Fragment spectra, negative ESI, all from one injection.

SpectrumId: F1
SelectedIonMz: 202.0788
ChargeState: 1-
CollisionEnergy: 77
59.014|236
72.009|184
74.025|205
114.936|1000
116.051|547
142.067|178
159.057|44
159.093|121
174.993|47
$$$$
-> No confident match or formula. It comes off at 5.1 min.

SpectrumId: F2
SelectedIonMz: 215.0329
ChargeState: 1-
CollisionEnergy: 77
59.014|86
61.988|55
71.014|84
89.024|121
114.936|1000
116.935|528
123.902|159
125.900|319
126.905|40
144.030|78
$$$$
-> Likely inorganic or metal-containing ion. It comes off at 5.1 min.

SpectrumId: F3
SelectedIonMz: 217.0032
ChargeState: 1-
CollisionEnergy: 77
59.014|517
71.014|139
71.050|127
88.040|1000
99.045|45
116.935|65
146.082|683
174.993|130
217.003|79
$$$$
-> Mass differences fit C2H2O to 174.993. Fragments with one fitting formula: 71.014 C3H3O2-, 59.014 C2H3O2-. It comes off at 5.2 min.

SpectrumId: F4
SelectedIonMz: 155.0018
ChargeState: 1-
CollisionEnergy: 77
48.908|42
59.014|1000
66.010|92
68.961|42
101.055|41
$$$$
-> Tentative composition C3H7O5S-. This scan alone may not settle the call. It comes off at 5.2 min.
Fragment ions: m/z 59.014 C2H3O2- loss of CH4O3S

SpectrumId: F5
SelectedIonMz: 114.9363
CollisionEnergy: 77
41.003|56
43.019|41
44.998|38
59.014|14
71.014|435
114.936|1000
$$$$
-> Unassigned. The spectrum may be mixed. It comes off at 5.2 min.

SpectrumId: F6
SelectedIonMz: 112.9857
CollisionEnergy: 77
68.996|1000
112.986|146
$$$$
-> [M-H]- of C2HF3O2, probably Trifluoroacetic acid, O=C(O)C(F)(F)F. Likely class: Carboxylic acids and derivatives. It comes off at 5.2 min.
Fragment ions: m/z 68.996 CF3- loss of CO2; m/z 112.986 C2F3O2- (precursor)
Ranked candidates for C2HF3O2 [M-H]-: Trifluoroacetic acid, O=C(O)C(F)(F)F (82%); none of these (18%)

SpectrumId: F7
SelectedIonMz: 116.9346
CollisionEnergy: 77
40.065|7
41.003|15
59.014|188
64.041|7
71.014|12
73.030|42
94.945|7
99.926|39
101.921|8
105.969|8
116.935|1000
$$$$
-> Not annotated. It comes off at 5.2 min.

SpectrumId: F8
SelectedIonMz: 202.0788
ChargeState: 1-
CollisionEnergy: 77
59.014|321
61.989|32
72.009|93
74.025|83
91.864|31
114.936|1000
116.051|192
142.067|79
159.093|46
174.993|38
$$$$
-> Unassigned. It comes off at 5.2 min.

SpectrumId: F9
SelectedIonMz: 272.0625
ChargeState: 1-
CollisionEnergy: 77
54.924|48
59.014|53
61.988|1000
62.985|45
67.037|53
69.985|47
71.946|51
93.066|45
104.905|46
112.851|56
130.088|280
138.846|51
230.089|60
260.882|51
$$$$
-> Fragments with one fitting formula: 59.014 C2H3O2-. It comes off at 5.2 min.

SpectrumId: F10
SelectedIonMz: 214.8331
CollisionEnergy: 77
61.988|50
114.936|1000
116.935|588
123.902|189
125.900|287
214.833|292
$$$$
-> Likely inorganic or metal-containing ion. It comes off at 5.2 min.

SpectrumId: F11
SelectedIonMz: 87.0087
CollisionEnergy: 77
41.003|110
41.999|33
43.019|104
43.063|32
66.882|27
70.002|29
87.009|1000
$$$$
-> Ion formula C3H3O3-; adduct and structure open. This scan alone may not settle the call. It comes off at 5.2 min.
Fragment ions: m/z 41.003 C2HO- loss of CH2O2; m/z 43.019 C2H3O- loss of CO2; m/z 87.009 C3H3O3- (precursor)

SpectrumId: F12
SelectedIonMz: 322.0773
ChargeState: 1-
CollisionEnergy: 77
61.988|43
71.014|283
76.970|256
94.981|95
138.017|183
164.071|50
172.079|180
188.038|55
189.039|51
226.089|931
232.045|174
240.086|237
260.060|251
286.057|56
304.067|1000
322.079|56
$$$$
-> Mass differences fit H2O to 304.067. Fragments with one fitting formula: 71.014 C3H3O2-. It comes off at 5.2 min.

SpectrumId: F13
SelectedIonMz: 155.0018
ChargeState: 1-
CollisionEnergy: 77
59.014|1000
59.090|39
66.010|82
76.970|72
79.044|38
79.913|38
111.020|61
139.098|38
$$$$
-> Tentative composition C3H7O5S-. This scan alone may not settle the call. It comes off at 5.2 min.
Fragment ions: m/z 59.014 C2H3O2- loss of CH4O3S; m/z 76.970 CHO2S- loss of C2H6O3

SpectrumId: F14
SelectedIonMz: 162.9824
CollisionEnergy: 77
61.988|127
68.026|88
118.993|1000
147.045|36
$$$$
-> Tentative composition C3F5O2-. It comes off at 5.2 min.
Fragment ions: m/z 118.993 C2F5- loss of CO2

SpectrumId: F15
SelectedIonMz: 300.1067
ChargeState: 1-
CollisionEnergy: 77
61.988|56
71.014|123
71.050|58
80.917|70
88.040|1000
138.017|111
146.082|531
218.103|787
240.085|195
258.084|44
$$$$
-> Mass differences fit C2H4O2 to 240.085. Fragments with one fitting formula: 146.082 C6H12NO3-, 88.040 C3H6NO2-, 71.050 C4H7O-, 71.014 C3H3O2-. It comes off at 5.3 min.

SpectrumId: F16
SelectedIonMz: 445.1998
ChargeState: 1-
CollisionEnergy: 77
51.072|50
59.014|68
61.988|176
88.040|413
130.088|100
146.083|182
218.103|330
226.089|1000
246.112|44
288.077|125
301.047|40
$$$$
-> Fragments with one fitting formula: 146.083 C6H12NO3-, 130.088 C6H12NO2-, 88.040 C3H6NO2-, 59.014 C2H3O2-. It comes off at 5.3 min.

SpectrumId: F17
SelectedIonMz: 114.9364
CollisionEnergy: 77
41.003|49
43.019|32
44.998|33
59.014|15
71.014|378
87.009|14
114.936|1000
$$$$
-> No confident match or formula. It comes off at 5.3 min.

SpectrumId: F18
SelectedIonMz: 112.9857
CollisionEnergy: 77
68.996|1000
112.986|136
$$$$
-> [M-H]- of C2HF3O2, probably Trifluoroacetic acid, O=C(O)C(F)(F)F. Likely class: Carboxylic acids and derivatives. It comes off at 5.3 min.
Fragment ions: m/z 68.996 CF3- loss of CO2; m/z 112.986 C2F3O2- (precursor)
Ranked candidates for C2HF3O2 [M-H]-: Trifluoroacetic acid, O=C(O)C(F)(F)F (82%); none of these (18%)

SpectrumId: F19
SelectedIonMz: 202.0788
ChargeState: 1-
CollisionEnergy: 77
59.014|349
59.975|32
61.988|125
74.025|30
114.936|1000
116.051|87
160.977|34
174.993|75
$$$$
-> No annotation. It comes off at 5.3 min.

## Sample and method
Species: Mus musculus
Acquired on: Thermo orbitrap exploris 240
Study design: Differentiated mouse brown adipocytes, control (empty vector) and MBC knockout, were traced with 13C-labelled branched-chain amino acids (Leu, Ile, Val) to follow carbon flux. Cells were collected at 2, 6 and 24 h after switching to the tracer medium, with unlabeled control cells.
Genotype: control (empty vector)
Treatment: unlabeled BCAA
Material: differentiated brown adipocytes
This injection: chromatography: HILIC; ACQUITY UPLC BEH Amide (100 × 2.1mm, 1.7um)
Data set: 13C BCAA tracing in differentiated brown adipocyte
